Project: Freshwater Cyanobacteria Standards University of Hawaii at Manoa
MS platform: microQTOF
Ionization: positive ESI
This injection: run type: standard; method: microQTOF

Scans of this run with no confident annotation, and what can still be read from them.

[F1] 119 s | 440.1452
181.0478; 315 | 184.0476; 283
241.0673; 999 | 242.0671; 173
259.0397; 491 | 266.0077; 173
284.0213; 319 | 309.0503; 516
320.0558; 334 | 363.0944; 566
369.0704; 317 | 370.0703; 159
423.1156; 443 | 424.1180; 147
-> Neutral losses: NH3 to 423.1156. Ranked ion formulas (unconfirmed): C20H23N3NaO7+, score 0.25. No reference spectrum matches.

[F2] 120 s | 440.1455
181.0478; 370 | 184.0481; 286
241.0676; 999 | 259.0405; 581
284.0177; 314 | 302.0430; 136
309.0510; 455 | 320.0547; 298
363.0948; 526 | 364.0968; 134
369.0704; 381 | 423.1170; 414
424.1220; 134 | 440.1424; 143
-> Neutral losses: NH3 to 423.1170. Ranked ion formulas (unconfirmed): C22H22N3O7+, score 0.73; C20H23N3NaO7+, score 0.10. The first would be C22H21N3O7 as [M+H]+. Under C22H22N3O7+: fragments: 423.1170 C22H19N2O7+, 369.0704 C18H13N2O7+, 363.0948 C20H15N2O5+, 320.0547 C18H10NO5+, 309.0510 C16H9N2O5+. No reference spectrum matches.

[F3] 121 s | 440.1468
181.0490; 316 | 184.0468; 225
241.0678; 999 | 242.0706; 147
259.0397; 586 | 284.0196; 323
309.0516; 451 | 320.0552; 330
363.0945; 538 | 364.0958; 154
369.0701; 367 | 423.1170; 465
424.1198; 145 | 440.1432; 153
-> Neutral losses: NH3 to 423.1170. Ranked ion formulas (unconfirmed): C20H23N3NaO7+, score 0.08. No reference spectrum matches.

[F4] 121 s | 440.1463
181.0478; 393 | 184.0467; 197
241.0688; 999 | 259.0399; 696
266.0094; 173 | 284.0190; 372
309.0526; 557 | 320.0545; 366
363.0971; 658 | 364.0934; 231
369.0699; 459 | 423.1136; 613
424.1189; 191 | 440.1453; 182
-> Ranked ion formulas (unconfirmed): C22H22N3O7+, score 0.17. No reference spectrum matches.

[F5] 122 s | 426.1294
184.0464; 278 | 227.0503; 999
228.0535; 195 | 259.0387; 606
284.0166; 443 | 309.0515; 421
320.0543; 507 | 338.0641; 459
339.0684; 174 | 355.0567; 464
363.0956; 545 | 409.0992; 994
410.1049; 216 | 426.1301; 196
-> Neutral losses: NH3 to 409.0992. No formula scored well. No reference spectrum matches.

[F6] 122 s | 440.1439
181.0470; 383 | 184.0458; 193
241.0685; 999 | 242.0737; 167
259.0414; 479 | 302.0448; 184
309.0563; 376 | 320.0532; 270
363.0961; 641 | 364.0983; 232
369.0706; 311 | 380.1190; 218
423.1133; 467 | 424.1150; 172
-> Neutral losses: C2H4O2 to 380.1190. Ranked ion formulas (unconfirmed): C15H27N3O10P+, score 0.08. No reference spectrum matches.

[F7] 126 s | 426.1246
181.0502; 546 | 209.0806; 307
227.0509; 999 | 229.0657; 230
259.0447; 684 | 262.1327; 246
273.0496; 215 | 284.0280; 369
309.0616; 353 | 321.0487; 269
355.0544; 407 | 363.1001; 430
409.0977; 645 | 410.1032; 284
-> Neutral losses: NH3 to 409.0977. Ranked ion formulas (unconfirmed): C19H25ClN3O4S+, score 0.09. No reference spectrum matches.

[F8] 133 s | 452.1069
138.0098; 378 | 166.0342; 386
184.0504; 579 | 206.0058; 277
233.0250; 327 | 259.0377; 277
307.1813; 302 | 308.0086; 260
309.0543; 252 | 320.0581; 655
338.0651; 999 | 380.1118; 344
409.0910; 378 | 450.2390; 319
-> No formula scored well. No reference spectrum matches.

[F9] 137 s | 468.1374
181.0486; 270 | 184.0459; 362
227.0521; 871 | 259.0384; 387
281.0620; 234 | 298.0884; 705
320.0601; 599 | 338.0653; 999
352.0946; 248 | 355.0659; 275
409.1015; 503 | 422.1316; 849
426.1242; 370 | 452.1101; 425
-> Neutral losses: C2H2O to 426.1242, CH2O2 to 422.1316. No formula scored well. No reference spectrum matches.

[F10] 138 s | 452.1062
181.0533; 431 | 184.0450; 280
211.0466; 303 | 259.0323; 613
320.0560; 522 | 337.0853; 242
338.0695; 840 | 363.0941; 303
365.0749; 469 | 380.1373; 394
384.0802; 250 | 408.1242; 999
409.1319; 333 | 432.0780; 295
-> Ranked ion formulas (unconfirmed): C15H23N3O11P+, score 0.09. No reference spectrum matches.

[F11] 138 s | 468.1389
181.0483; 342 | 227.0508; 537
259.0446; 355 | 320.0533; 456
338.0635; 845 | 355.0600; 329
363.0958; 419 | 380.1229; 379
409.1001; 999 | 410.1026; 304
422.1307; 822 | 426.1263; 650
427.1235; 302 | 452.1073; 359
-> Neutral losses: C2H2O to 426.1263, CH2O2 to 422.1307. No formula scored well. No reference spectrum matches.

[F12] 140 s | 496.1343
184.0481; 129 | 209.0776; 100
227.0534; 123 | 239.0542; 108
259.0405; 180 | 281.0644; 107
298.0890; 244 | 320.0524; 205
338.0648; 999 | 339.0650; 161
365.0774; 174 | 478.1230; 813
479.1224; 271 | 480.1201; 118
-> Neutral losses: H2O to 478.1230. Ranked ion formulas (unconfirmed): C27H23NNaO7+, score 0.17. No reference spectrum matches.

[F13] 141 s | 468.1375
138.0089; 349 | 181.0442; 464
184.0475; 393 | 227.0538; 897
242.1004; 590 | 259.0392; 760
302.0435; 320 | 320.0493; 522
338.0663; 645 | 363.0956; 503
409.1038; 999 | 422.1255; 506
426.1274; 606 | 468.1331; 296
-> Neutral losses: C2H2O to 426.1274. No formula scored well. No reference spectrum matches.

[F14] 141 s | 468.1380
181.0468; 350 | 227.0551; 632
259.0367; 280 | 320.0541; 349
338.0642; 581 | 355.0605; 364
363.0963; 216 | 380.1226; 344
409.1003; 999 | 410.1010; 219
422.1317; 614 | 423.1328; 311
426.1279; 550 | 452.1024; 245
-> Neutral losses: C2H2O to 426.1279, CH2O2 to 422.1317. No formula scored well. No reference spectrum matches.

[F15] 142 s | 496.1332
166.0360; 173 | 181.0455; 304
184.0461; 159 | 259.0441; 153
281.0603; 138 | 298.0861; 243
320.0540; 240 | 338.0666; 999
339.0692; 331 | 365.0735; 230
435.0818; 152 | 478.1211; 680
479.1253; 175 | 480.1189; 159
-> Neutral losses: H2O to 478.1211. Ranked ion formulas (unconfirmed): C22H23N3NaO9+, score 0.11. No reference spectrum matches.

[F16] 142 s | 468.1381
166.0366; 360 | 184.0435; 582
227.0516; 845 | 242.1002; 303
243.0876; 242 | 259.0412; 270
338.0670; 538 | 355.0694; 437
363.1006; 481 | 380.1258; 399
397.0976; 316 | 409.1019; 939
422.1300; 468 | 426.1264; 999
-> Neutral losses: C2H2O to 426.1264, CH2O2 to 422.1300. No formula scored well. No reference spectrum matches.

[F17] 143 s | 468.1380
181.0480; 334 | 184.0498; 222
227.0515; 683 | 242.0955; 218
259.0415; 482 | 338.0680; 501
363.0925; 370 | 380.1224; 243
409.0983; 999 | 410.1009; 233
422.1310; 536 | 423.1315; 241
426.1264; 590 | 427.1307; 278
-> Neutral losses: C2H2O to 426.1264, CH2O2 to 422.1310. No formula scored well. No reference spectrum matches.

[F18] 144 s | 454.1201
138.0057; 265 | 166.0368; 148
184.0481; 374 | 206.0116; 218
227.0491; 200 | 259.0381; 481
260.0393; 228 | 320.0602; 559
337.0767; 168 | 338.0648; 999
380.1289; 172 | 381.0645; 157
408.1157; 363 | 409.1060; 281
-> Neutral losses: CH2O2 to 408.1157. No formula scored well. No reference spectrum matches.

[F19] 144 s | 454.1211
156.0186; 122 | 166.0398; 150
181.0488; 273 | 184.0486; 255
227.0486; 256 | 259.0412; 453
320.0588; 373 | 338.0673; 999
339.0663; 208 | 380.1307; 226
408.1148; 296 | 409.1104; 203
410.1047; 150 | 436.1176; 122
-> Neutral losses: CH2O2 to 408.1148. No formula scored well. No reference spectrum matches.

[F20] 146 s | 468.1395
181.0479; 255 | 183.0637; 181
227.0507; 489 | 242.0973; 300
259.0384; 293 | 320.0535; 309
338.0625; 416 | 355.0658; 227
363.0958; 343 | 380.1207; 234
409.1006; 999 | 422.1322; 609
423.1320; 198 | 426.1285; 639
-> Neutral losses: C2H2O to 426.1285, CH2O2 to 422.1322. Ranked ion formulas (unconfirmed): C23H22N3O8+, score 0.27; C24H20F2N3O5+, score 0.22; C21H21F3N3O6+, score 0.20. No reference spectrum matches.

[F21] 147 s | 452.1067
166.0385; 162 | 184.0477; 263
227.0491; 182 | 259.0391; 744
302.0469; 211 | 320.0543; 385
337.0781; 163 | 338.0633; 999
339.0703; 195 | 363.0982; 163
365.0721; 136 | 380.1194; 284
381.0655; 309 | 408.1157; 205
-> Neutral losses: CO2 to 408.1157. No formula scored well. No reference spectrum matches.

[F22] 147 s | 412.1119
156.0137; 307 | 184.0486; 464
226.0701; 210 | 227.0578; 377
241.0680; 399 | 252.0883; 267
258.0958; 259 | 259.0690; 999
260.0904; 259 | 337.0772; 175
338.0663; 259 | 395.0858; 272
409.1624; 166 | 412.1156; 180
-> Neutral losses: NH3 to 395.0858, C2H5NO2 to 337.0772. Ranked ion formulas (unconfirmed): C18H19N3NaO7+, score 0.25. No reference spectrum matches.

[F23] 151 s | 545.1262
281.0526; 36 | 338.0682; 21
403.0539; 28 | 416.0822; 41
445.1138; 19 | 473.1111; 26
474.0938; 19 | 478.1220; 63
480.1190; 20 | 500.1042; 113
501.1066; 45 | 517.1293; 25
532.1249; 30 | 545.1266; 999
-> Neutral losses: CO to 517.1293, CH3NO to 500.1042, C5H7NO3 to 416.0822. No formula scored well. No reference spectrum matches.

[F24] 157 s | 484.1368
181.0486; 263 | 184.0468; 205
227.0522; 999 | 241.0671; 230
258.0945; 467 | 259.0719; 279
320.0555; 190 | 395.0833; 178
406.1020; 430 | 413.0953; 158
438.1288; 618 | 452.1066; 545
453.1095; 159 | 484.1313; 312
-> Neutral losses: CH4O to 452.1066, CH2O2 to 438.1288. No formula scored well. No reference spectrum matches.

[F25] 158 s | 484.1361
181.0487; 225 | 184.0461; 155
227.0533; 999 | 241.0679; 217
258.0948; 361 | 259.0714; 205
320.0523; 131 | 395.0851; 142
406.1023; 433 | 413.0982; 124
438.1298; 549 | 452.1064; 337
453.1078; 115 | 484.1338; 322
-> Neutral losses: CH4O to 452.1064, CH2O2 to 438.1298. Ranked ion formulas (unconfirmed): C23H22N3O9+, score 0.19. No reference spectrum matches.

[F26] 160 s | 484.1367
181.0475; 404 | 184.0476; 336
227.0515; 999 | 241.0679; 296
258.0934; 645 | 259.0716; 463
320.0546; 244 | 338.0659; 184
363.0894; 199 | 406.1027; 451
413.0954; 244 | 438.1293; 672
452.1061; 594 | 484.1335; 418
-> Neutral losses: CH2O2 to 438.1293. Ranked ion formulas (unconfirmed): C23H22N3O9+, score 0.38; C24H26N3O4S2+, score 0.10. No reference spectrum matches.

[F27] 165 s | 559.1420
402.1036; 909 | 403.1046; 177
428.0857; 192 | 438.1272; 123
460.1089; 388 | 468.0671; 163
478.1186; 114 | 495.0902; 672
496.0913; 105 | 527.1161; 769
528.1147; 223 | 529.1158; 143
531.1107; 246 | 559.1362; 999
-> Neutral losses: C2H4 to 531.1107, CH4O to 527.1161. No formula scored well. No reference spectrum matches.

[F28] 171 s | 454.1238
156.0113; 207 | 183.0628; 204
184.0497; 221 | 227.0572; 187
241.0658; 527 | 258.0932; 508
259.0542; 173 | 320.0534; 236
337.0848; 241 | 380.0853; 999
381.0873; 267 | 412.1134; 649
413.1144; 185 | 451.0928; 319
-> Neutral losses: C2H2O to 412.1134. Ranked ion formulas (unconfirmed): C24H19F3N3OS+, score 0.43. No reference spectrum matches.

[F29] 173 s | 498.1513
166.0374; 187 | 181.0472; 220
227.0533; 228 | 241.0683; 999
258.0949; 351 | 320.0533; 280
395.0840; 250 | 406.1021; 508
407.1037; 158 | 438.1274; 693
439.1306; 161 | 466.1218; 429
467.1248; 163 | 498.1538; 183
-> Neutral losses: CH4O to 466.1218, C2H4O2 to 438.1274. No formula scored well. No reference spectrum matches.
